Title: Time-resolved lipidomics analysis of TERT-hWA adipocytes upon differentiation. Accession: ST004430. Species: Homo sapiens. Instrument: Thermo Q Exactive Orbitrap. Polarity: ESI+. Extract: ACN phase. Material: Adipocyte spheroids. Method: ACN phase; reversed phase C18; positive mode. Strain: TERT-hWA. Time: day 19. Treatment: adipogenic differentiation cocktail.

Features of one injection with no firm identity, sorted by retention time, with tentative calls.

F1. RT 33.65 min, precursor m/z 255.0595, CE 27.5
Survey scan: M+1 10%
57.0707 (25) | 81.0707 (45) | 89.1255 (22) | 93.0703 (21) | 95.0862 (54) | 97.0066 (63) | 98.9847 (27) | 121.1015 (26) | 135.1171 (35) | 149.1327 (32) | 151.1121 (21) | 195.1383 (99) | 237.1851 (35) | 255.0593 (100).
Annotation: Not annotated.

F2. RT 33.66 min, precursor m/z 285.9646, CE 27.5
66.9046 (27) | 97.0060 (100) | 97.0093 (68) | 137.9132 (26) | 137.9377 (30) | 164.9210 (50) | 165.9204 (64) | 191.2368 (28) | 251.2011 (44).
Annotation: Likely inorganic or metal-containing ion. This scan alone may not settle the call. The spectrum may be mixed.

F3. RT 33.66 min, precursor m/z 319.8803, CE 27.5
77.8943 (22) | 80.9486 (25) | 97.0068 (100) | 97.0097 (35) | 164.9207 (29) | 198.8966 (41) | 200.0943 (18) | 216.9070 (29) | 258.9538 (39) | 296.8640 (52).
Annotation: Likely inorganic or metal-containing ion. The spectrum may be mixed.

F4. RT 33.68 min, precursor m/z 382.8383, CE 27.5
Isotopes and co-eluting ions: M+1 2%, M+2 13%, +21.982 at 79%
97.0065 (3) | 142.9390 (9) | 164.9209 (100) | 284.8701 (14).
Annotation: Likely inorganic or metal-containing ion.

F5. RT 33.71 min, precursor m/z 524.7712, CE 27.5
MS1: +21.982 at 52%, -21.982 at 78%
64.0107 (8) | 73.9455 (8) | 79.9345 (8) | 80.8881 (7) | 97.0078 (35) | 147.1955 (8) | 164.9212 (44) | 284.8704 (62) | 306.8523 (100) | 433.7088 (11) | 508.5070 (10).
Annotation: Likely inorganic or metal-containing ion.

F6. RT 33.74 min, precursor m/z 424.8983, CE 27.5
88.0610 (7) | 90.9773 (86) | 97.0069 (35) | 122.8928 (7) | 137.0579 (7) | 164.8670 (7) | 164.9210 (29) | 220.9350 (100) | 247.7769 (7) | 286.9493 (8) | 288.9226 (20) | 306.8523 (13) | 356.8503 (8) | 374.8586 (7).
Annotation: Likely inorganic or metal-containing ion. This scan alone may not settle the call.

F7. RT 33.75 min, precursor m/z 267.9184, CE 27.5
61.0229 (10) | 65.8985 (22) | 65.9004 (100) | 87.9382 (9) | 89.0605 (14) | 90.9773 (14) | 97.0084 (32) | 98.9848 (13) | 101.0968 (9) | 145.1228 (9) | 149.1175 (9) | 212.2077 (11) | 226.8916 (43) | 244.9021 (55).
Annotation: Likely inorganic or metal-containing ion. The spectrum may be mixed.

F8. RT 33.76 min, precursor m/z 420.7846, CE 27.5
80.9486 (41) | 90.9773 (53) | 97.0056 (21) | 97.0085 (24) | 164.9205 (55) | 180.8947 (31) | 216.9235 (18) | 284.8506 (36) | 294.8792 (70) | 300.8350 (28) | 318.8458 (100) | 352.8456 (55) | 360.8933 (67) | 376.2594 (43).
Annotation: Likely inorganic or metal-containing ion. The spectrum may be mixed.
